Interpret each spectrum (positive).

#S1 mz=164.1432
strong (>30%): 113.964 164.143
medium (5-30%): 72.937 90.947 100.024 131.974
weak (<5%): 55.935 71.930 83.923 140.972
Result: Reads as inorganic or metal-containing ion. Retention time: 5.7 min.

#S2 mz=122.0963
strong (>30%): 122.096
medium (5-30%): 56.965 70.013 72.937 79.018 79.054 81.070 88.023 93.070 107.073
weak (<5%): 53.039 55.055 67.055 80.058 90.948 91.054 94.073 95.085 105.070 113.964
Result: Ion C8H12N+, likely [M+H]+ of C8H11N; structure open. Retention time: 5.7 min.

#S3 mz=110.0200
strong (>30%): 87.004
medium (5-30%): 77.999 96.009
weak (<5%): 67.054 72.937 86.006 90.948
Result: Reads as magnesium adduct ion (MgC2H4N3O+). A better scan would help confirm this. Retention time: 5.5 min.

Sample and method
Organism or sample type: Rattus
Acquired on: Q Exactive
Preparation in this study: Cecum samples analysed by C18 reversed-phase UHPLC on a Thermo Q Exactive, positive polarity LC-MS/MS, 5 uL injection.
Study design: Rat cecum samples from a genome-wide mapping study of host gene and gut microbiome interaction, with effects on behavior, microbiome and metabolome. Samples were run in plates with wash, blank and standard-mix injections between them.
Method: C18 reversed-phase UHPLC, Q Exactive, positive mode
Material: cecum
Project: SEED - Rat Cecum
Keywords: SEED, CMI, rat, cecum
Accession: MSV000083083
